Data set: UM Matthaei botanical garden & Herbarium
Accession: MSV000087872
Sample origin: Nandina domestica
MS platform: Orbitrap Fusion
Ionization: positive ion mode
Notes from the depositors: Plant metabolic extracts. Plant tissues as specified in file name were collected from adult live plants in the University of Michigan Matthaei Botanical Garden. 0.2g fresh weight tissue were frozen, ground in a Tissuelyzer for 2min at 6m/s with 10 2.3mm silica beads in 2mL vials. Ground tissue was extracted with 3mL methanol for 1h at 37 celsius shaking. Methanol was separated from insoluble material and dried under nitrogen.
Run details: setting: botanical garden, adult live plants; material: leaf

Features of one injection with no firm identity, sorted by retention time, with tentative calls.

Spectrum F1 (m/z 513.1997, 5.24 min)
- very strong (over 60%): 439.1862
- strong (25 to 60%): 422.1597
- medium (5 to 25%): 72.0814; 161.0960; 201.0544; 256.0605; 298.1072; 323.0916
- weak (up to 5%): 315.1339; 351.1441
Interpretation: Ion formula probably C24H33O12+. This scan alone may not settle the call. Much of the strong signal is not assigned to this ion.

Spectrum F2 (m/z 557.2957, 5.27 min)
- very strong (over 60%): 395.2402 [C20H36NaO6+ (loss of C6H10O5)]; 557.2971 [C26H46NaO11+ precursor]
- medium (5 to 25%): 137.0597 [C8H9O2+]; 138.0629
Interpretation: Likely formula C26H46O11 ([M+Na]+, ion C26H46NaO11+).

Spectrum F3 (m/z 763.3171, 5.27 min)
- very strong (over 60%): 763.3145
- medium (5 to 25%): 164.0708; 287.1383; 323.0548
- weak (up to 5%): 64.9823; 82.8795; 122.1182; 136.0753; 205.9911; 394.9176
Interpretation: Ion formula probably C36H52NaO16+. This scan alone may not settle the call.

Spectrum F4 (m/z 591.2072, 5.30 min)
- very strong (over 60%): 163.0391 [C9H7O3+]; 591.2045 [C29H35O13+ precursor]
- medium (5 to 25%): 137.0234 [C7H5O3+]; 195.1015 [C11H15O3+]; 196.1053; 237.1122 [C13H17O4+]; 238.1154; 283.0611 [C16H11O5+]; 325.0699 [C18H13O6+]; 429.1527 [C23H25O8+ (loss of C6H10O5)]
Interpretation: Ion formula probably C29H35O13+.

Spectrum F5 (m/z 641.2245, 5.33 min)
- very strong (over 60%): 641.2209 [C33H37O13+ precursor]
- strong (25 to 60%): 167.0702 [C9H11O3+]; 181.0495 [C9H9O4+]; 385.1283 [C21H21O7+]
- medium (5 to 25%): 173.0603 [C11H9O2+]; 233.0809 [C13H13O4+]; 235.0967 [C13H15O4+]; 357.1328 [C20H21O6+]; 416.1462 [C22H24O8+•]; 417.1541 [C22H25O8+]
Interpretation: Ion formula probably C33H37O13+.

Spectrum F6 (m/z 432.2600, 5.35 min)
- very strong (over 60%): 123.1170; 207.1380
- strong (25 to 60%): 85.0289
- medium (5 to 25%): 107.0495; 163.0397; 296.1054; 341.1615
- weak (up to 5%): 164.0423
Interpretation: Low-mass fragments fit 123.1170 C9H15+, 107.0495 C7H7O+, 85.0289 C4H5O2+. No formula scored well. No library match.

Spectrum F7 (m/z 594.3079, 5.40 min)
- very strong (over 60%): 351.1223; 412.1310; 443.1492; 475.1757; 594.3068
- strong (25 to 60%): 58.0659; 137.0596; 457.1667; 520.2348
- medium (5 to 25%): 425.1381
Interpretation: Low-mass fragments fit 58.0659 C3H8N+. No formula scored well. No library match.

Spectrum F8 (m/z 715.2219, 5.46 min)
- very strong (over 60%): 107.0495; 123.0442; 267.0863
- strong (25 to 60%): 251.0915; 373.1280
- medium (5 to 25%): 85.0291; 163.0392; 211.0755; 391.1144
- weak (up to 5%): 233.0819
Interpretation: Neutral losses: C12H20O10 to 391.1144. Low-mass fragments fit 123.0442 C7H7O2+, 107.0495 C7H7O+, 85.0291 C4H5O2+. Formula candidates: C28H44O19P+ (score 0.36, explains 100%); C33H40NaO16+ (score 0.16, explains 100%). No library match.

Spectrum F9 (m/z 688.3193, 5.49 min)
- very strong (over 60%): 177.0547 [C10H9O3+]
- medium (5 to 25%): 153.1275 [C10H17O+]; 321.0982 [C16H17O7+]; 339.1079 [C16H19O8+]
- weak (up to 5%): 135.1169 [C10H15+]
Interpretation: Ion formula probably C32H50NO15+. Another ion of the same compound would help confirm this.

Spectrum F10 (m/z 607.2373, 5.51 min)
- very strong (over 60%): 607.2358 [C28H40NaO13+ precursor]
- medium (5 to 25%): 192.0392 [C8H9NaO4+•]; 365.1207 [C16H22NaO8+]
- weak (up to 5%): 185.0418 [C6H10NaO5+]; 185.0577 [C10H10NaO2+]; 201.0375 [C6H10NaO6+]; 257.1147 [C14H18NaO3+]; 367.0997 [C15H20NaO9+]; 437.1787 [C20H30NaO9+ (loss of C8H10O4)]; 577.2305
Interpretation: Likely formula C28H40O13 ([M+Na]+, ion C28H40NaO13+).

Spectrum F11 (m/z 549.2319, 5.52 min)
- very strong (over 60%): 549.2307 [C26H38NaO11+ precursor]
- medium (5 to 25%): 205.0471 [C9H10NaO4+]; 266.0760 [C11H15NaO6+•]
- weak (up to 5%): 233.0789 [C11H14NaO4+]; 267.0836 [C11H16NaO6+]; 305.1350 [C15H22NaO5+]
Interpretation: Ion formula probably C26H38NaO11+.

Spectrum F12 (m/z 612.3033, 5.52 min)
- very strong (over 60%): 137.0597 [C8H9O2+]; 189.0910 [C12H13O2+]
- strong (25 to 60%): 175.0754 [C11H11O2+]; 187.0753 [C12H11O2+]; 217.0862 [C13H13O3+]; 311.1268 [C19H19O4+]; 323.1274 [C20H19O4+]; 341.1377
- medium (5 to 25%): 271.0961 [C16H15O4+]; 291.1022 [C19H15O3+]
Interpretation: Likely formula C30H42O12 ([M+NH4]+, ion C30H46NO12+).
Structure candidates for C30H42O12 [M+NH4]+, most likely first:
  0.34 CCCCOC(c1ccc(O)c(OC)c1)C1COC(c2ccc(O)c(OC)c2)C1COC1OC(CO)C(O)C(O)C1O
  0.05 CCCCOC(c1ccc(O)c(OC)c1)C1COC(c2ccc(OC3OC(CO)C(O)C(O)C3O)c(OC)c2)C1CO (in silico)
  0.61 other

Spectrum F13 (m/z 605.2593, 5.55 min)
- very strong (over 60%): 443.2050 [C23H32NaO7+ (loss of C6H10O5)]; 531.1475
- strong (25 to 60%): 163.0381
- medium (5 to 25%): 67.0834; 74.9778; 85.0286 [C4H5O2+]; 106.9223; 121.0283 [C7H5O2+]; 352.1139
Interpretation: Likely formula C29H42O12 ([M+Na]+, ion C29H42NaO12+). Another ion of the same compound would help confirm this.

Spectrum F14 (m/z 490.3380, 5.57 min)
- very strong (over 60%): 133.1013 [C10H13+]; 173.1324 [C13H17+]; 175.1481 [C13H19+]
- strong (25 to 60%): 191.1434 [C13H19O+]
- medium (5 to 25%): 89.0240 [C3H5O3+]; 107.0862 [C8H11+]; 135.1167 [C10H15+]; 145.0500 [C6H9O4+]; 147.1173 [C11H15+]
- weak (up to 5%): 131.0858 [C10H11+]
Interpretation: Ion formula probably C25H48NO8+.

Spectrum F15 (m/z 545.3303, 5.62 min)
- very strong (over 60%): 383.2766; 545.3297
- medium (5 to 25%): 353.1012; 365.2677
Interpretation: Neutral losses: C6H10O5 to 383.2766, C6H12O6 to 365.2677. Formula candidates: C26H50NaO10+ (score 0.36, explains 74%); C32H49O5S+ (score 0.10, explains 74%). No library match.

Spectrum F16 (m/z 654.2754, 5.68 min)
- very strong (over 60%): 351.1435 [C18H23O7+]
- strong (25 to 60%): 161.0959 [C11H13O+]; 163.1117 [C11H15O+]; 179.1061 [C11H15O2+]; 189.0910 [C12H13O2+]
- medium (5 to 25%): 107.0497 [C7H7O+]; 323.1487 [C17H23O6+]; 477.1740 [C24H29O10+ (loss of C7H15NO4)]; 495.1879 [C24H31O11+ (loss of C7H13NO3)]; 513.1961 [C24H33O12+ (loss of C7H11NO2)]
Interpretation: Ion formula probably C31H44NO14+.

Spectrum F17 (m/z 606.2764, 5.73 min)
- very strong (over 60%): 185.0808 [C9H13O4+]; 203.0911 [C9H15O5+]; 249.0969 [C10H17O7+]; 305.1591 [C14H25O7+]
- strong (25 to 60%): 147.0290 [C5H7O5+]; 175.0234 [C6H7O6+]; 175.0970 [C8H15O4+]; 193.0353 [C6H9O7+]
- medium (5 to 25%): 85.0291 [C4H5O2+]; 129.0186 [C5H5O4+]
Interpretation: Ion formula probably C27H44NO14+.

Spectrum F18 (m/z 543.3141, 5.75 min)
- very strong (over 60%): 381.2609 [C20H38NaO5+ (loss of C6H10O5)]; 543.3145 [C26H48NaO10+ precursor]
- strong (25 to 60%): 107.0494 [C7H7O+]
- medium (5 to 25%): 108.0527
- weak (up to 5%): 109.0553
Interpretation: Ion formula probably C26H48NaO10+.

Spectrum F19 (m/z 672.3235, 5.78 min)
- very strong (over 60%): 167.0702 [C9H11O3+]; 249.1120 [C14H17O4+]; 383.1487; 401.1594
- strong (25 to 60%): 217.0859 [C13H13O3+]; 219.1015 [C13H15O3+]; 247.0965 [C14H15O4+]
- medium (5 to 25%): 205.0857 [C12H13O3+]; 351.1228 [C21H19O5+]; 371.1489
Interpretation: Likely formula C32H46O14 ([M+NH4]+, ion C32H50NO14+). Likely class: Lignan glycosides.

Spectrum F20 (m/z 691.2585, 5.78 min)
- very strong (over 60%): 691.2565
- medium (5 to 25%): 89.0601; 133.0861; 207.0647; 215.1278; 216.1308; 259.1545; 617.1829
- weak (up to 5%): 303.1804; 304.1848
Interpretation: Low-mass fragments fit 133.0861 C6H13O3+, 89.0601 C4H9O2+. Possible markers: 133.0861 (polyethylene glycol unit), 89.0601 (polyethylene glycol unit). No formula scored well. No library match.

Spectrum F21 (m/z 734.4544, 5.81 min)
- very strong (over 60%): 215.1278 [C11H19O4+]
- strong (25 to 60%): 89.0602 [C4H9O2+]
- medium (5 to 25%): 133.0860 [C6H13O3+]; 177.1121 [C8H17O4+]; 259.1541 [C13H23O5+]; 303.1800 [C15H27O6+]; 347.2068 [C17H31O7+]
- weak (up to 5%): 391.2328 [C19H35O8+]
Interpretation: Likely formula C33H64O16 ([M+NH4]+, ion C33H68NO16+).

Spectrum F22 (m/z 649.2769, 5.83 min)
- very strong (over 60%): 335.0914 [C20H15O5+]; 367.1176 [C21H19O6+]
- strong (25 to 60%): 177.0547 [C10H9O3+]; 201.0545 [C12H9O3+]
- medium (5 to 25%): 167.0703 [C9H11O3+]; 213.0548 [C13H9O3+]; 231.0654 [C13H11O4+]; 355.1172 [C20H19O6+]; 385.1269 [C21H21O7+]; 473.2251 [C32H29N2O2+ (loss of C3H12O8)]
Interpretation: Likely formula C35H40N2O10 ([M+H]+, ion C35H41N2O10+).
Structure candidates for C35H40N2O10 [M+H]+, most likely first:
  0.10 COc1cc(C=CC(=O)NCCCCNC(=O)C=Cc2cc(OC)c3c(c2)C(CO)C(c2cc(OC)c(O)c(OC)c2)O3)ccc1O (in silico)
  0.90 other

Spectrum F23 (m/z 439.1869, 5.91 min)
- very strong (over 60%): 422.1596 [C24H24NO6+ (loss of NH3)]; 439.1861 [C24H27N2O6+ precursor]
- strong (25 to 60%): 72.0814 [C4H10N+]; 201.0546 [C12H9O3+]; 323.0912 [C19H15O5+ (loss of C5H12N2O)]
- medium (5 to 25%): 256.0603 [C14H10NO4+ (loss of C10H17NO2)]; 291.0649 [C18H11O4+ (loss of C6H16N2O2)]; 298.1073 [C17H16NO4+ (loss of C7H11NO2)]; 394.1647 [C23H24NO5+ (loss of CH3NO)]
- weak (up to 5%): 297.1118 [C18H17O4+ (loss of C6H10N2O2)]
Interpretation: Likely formula C24H26N2O6 ([M+H]+, ion C24H27N2O6+).

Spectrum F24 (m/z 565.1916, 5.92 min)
- very strong (over 60%): 177.0546 [C10H9O3+]; 207.0652 [C11H11O4+]
- medium (5 to 25%): 145.0280 [C9H5O2+]; 167.0704 [C9H11O3+]; 175.0391 [C10H7O3+]; 279.0860 [C14H15O6+]; 321.0967 [C16H17O7+]; 339.1070 [C16H19O8+]; 351.1071 [C17H19O8+]
Interpretation: Likely formula C27H32O13 ([M+H]+, ion C27H33O13+).

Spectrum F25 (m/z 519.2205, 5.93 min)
- very strong (over 60%): 519.2202 [C25H36NaO10+ precursor]
- medium (5 to 25%): 205.0472 [C9H10NaO4+]; 266.0760 [C11H15NaO6+•]
- weak (up to 5%): 203.0681 [C10H12NaO3+]; 267.0841 [C11H16NaO6+]; 415.1358 [C20H24NaO8+ (loss of C5H12O2)]
Interpretation: Ion formula probably C25H36NaO10+. Another ion of the same compound would help confirm this.

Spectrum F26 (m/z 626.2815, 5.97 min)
- very strong (over 60%): 177.0547 [C10H9O3+]
- medium (5 to 25%): 207.0652 [C11H11O4+]; 321.0970 [C16H17O7+]; 339.1078 [C16H19O8+]
- weak (up to 5%): 137.0598 [C8H9O2+]
Interpretation: Ion formula probably C30H44NO13+.

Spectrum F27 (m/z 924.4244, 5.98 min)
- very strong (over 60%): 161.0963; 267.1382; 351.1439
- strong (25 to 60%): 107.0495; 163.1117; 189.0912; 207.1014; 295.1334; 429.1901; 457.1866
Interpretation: Low-mass fragments fit 107.0495 C7H7O+. No formula scored well. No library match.

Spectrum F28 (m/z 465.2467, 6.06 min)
- very strong (over 60%): 465.2457 [C23H38NaO8+ precursor]
- medium (5 to 25%): 167.0701 [C9H11O3+]; 393.1871 [C19H30NaO7+ (loss of C4H8O)]
- weak (up to 5%): 118.9139; 137.0599 [C8H9O2+]; 213.0757 [C10H13O5+]; 306.7094; 311.2564
Interpretation: Ion formula probably C23H38NaO8+. Another ion of the same compound would help confirm this.

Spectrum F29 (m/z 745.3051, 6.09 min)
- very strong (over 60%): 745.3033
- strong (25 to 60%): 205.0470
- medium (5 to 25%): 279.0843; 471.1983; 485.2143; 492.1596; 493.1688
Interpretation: Formula candidates: C31H54O18P+ (score 0.24, explains 88%). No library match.

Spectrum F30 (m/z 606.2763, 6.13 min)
- very strong (over 60%): 185.0808 [C9H13O4+]; 203.0915 [C9H15O5+]; 249.0967 [C10H17O7+]; 305.1596 [C14H25O7+]
- strong (25 to 60%): 101.0236 [C4H5O3+]; 129.0184 [C5H5O4+]; 147.0288 [C5H7O5+]; 175.0966 [C8H15O4+]; 193.0344 [C6H9O7+]
- medium (5 to 25%): 221.1029 [C9H17O6+]
Interpretation: Ion formula probably C27H44NO14+.

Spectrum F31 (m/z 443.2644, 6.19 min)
- very strong (over 60%): 263.2004 [C17H27O2+ (loss of C6H12O6)]; 281.2110 [C17H29O3+ (loss of C6H10O5)]
- strong (25 to 60%): 207.1380 [C13H19O2+]
- medium (5 to 25%): 59.0499 [C3H7O+]; 85.0289 [C4H5O2+]; 109.1015 [C8H13+]; 117.0912 [C6H13O2+]; 123.1170 [C9H15+]; 181.1222 [C11H17O2+]; 189.1272 [C13H17O+]
Interpretation: Ion formula probably C23H39O8+.

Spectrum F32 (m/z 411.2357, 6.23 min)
- very strong (over 60%): 411.2352 [C20H36NaO7+ precursor]
- strong (25 to 60%): 163.0388 [C9H7O3+]
- medium (5 to 25%): 201.0369 [C6H10NaO6+]
- weak (up to 5%): 203.0530 [C6H12NaO6+]
Interpretation: Ion formula probably C20H36NaO7+.

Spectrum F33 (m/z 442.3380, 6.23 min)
- very strong (over 60%): 59.0499 [C3H7O+]; 117.0912 [C6H13O2+]
- medium (5 to 25%): 57.0343 [C3H5O+]; 115.0755 [C6H11O2+]; 151.0752 [C9H11O2+]; 175.1329 [C9H19O3+]; 177.0551; 233.1753 [C12H25O4+]; 386.1227; 425.3107 [C21H45O8+ (loss of NH3)]
Interpretation: [M+NH4]+ of C21H44O8, probably PPG (7), CC(O)COC(C)COC(C)COC(C)COC(C)COC(C)COC(C)CO. Likely class: Organooxygen compounds.
Structure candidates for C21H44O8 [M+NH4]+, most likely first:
  0.84 PPG (7), CC(O)COC(C)COC(C)COC(C)COC(C)COC(C)COC(C)CO
  0.03 CC(O)COCC(C)OCC(C)OCC(C)OCC(C)OCC(C)OCC(C)O
  0.13 other

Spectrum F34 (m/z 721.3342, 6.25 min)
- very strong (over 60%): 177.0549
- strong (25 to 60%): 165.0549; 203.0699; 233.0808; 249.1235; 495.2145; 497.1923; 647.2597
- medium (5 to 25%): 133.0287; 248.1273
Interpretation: Formula candidates: C39H49N2O11+ (score 0.09, explains 96%). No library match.
